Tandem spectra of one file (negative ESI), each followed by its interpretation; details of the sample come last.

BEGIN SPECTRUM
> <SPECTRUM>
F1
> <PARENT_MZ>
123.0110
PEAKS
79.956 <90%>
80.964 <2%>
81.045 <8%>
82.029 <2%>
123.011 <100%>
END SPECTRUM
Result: Ion C3H7O3S-, likely [M-H]- of C3H8O3S; structure open. Estimated probability 0.83. Eluted at 3.0 min. CE 35.
Candidates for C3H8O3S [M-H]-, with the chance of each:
propane-1-sulfonic acid, CCCS(=O)(=O)O: 0.16
propane-2-sulphonic acid, CC(C)S(=O)(=O)O: 0.15
none of these: 0.69

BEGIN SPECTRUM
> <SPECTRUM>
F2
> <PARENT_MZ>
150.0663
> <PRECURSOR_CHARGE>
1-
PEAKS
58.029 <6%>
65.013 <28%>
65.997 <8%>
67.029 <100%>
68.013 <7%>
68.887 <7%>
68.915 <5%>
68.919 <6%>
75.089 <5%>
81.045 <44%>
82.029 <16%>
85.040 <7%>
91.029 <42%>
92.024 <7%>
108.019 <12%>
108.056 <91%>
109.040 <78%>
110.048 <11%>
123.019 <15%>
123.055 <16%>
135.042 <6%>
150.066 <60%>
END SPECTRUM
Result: Precursor loses C2H2O to 108.056, C3H6 to 108.019. By mass alone: 123.055 C6H7N2O-, 109.040 C5H5N2O-, 108.056 C5H6N3-, 108.019 C4H2N3O-, 92.024 C4H2N3-, 91.029 C5H3N2-, 82.029 C4H4NO-, 81.045 C4H5N2-, 68.013 C3H2NO-, 67.029 C3H3N2-, 58.029 C2H4NO-. No confident formula. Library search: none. Eluted at 3.0 min. CE 35.

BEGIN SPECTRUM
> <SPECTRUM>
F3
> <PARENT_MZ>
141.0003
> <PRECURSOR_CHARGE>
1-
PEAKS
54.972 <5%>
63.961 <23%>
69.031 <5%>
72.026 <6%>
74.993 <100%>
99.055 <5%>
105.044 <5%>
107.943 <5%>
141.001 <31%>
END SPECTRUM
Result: No confident formula. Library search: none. Eluted at 3.0 min. CE 35.

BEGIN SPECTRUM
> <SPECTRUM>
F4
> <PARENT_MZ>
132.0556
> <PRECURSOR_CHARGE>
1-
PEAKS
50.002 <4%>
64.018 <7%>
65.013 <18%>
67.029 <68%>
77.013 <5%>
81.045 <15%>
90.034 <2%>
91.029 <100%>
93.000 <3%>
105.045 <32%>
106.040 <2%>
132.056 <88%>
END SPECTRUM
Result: Precursor loses HCN to 105.045. By mass alone: 105.045 C6H5N2-, 91.029 C5H3N2-, 64.018 C4H2N-. No confident formula. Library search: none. Eluted at 3.1 min. CE 35.

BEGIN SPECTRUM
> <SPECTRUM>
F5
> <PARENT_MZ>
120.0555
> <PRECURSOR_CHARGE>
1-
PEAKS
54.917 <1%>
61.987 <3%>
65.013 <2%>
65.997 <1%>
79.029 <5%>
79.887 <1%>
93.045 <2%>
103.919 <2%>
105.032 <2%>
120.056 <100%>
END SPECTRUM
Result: Precursor loses HCN to 93.045. By mass alone: 93.045 C5H5N2-, 79.029 C4H3N2-. No confident formula. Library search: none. Eluted at 3.1 min. CE 35.

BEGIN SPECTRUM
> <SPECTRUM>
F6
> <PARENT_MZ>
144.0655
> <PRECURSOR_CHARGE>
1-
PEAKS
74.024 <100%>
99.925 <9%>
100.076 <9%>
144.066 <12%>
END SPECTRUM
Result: Ion formula probably C6H10NO3-. Estimated probability 0.72. Eluted at 3.1 min. CE 35.
Fragment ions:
144.066 C6H10NO3- (precursor)
100.076 C5H10NO- loss of CO2
74.024 C2H4NO2- loss of C4H6O
Candidates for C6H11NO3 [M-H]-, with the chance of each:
N-Isobutyrylglycine, CC(C)C(=O)NCC(=O)O: 0.14
N-butyrylglycine, CCCC(=O)NCC(=O)O: 0.07
none of these: 0.79

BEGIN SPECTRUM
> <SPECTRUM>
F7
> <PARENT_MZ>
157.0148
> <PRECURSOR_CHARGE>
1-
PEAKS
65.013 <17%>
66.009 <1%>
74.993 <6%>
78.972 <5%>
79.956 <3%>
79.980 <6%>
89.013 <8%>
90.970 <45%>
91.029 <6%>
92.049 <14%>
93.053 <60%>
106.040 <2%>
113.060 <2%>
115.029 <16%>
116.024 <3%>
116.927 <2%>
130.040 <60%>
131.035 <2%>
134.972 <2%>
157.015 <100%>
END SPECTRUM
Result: By mass alone: 92.049 C6H6N-, 91.029 C5H3N2-. No confident formula. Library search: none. The spectrum may be mixed. Eluted at 3.1 min. CE 35.

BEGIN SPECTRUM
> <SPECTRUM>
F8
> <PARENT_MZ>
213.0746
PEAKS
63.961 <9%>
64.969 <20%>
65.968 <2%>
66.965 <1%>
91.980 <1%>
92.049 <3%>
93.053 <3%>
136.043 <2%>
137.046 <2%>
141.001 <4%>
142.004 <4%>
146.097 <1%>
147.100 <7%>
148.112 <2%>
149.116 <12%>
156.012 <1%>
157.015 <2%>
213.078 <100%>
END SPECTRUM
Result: By mass alone: 92.049 C6H6N-. No confident formula. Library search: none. The spectrum may be mixed. Eluted at 3.2 min. CE 35.

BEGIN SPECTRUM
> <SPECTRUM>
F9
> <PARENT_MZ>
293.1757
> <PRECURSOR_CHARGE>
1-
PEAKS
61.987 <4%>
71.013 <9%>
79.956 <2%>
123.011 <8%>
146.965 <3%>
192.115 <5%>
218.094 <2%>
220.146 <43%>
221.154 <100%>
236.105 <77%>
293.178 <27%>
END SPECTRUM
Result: The ion is C17H25O4-. This scan alone may not settle the call. Eluted at 3.2 min. CE 35.

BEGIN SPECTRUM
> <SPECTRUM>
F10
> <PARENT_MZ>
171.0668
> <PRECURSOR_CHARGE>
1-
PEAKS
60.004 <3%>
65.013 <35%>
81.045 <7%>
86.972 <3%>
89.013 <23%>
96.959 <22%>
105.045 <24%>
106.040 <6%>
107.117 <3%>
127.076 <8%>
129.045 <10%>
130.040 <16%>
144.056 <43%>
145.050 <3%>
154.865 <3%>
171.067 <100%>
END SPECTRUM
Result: Ion formula probably C9H7N4-. This spectrum alone may not be enough to confirm it. Estimated probability 0.60. Eluted at 3.2 min. CE 35.
Fragment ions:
171.067 C9H7N4- (precursor)
145.050 C7H5N4- loss of C2H2
144.056 C8H6N3- loss of HCN
130.040 C7H4N3- loss of C2H3N
129.045 C8H5N2- loss of CH2N2
106.040 C5H4N3- loss of C4H3N
105.045 C6H5N2- loss of C3H2N2
65.013 C3HN2-
Candidates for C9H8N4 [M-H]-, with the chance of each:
2-(2-phenylhydrazinyl)propanedinitrile, N#CC(C#N)NNc1ccccc1: 0.11
CC(CC(C#N)C#N)C(C#N)C#N (in silico): 0.04
2-ethylpropane-1,1,3,3-tetracarbonitrile, CCC(C(C#N)C#N)C(C#N)C#N: 0.03
none of these: 0.82

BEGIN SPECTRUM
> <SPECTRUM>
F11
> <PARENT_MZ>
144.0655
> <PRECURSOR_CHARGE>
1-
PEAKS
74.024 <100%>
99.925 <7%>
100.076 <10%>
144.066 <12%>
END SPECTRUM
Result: Ion formula probably C6H10NO3-. Estimated probability 0.72. Eluted at 3.3 min. CE 35.
Fragment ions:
144.066 C6H10NO3- (precursor)
100.076 C5H10NO- loss of CO2
74.024 C2H4NO2- loss of C4H6O
Candidates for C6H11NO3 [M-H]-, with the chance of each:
N-Isobutyrylglycine, CC(C)C(=O)NCC(=O)O: 0.14
N-butyrylglycine, CCCC(=O)NCC(=O)O: 0.07
none of these: 0.79

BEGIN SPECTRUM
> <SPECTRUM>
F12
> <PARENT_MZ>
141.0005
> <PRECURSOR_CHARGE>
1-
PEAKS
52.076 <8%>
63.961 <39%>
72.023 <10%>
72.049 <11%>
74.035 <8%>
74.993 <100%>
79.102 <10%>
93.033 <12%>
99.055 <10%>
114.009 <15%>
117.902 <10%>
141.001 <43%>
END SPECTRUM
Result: By mass alone: 93.033 C6H5O-. No confident formula. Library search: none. Eluted at 3.3 min. CE 35.

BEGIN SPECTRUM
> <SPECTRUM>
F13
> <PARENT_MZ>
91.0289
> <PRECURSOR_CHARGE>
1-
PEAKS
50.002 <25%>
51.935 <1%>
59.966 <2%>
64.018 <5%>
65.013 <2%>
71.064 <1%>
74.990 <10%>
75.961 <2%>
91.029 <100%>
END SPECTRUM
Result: Precursor loses HCN to 64.018. By mass alone: 64.018 C4H2N-. No confident formula. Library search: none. Eluted at 3.4 min. CE 35.

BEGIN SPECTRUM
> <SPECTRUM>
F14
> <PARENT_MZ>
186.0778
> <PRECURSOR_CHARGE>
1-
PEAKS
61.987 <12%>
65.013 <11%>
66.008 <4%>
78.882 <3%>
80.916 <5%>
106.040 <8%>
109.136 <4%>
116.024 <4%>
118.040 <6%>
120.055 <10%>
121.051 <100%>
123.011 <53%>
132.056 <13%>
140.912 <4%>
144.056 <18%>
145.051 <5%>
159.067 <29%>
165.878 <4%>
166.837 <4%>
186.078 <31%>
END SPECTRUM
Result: By mass alone: 132.056 C7H6N3-, 118.040 C6H4N3-, 106.040 C5H4N3-. No confident formula. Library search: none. Eluted at 3.4 min. CE 35.

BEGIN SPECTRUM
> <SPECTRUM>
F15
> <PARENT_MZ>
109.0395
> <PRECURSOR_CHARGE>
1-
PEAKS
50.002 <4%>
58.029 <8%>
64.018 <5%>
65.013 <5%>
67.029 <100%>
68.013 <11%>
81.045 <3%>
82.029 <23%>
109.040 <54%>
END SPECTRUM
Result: Precursor loses HCN to 82.029, C2H2O to 67.029. By mass alone: 82.029 C4H4NO-, 68.013 C3H2NO-, 67.029 C3H3N2-. No confident formula. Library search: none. Eluted at 3.4 min. CE 35.

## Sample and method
MS platform: Q Exactive
Preparation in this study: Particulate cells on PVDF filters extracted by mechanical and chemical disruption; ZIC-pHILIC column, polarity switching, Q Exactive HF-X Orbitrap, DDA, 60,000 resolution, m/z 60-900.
Method: HILIC negative mode DDA
Material: standard mix of compounds in water
Run type: standard
Sample: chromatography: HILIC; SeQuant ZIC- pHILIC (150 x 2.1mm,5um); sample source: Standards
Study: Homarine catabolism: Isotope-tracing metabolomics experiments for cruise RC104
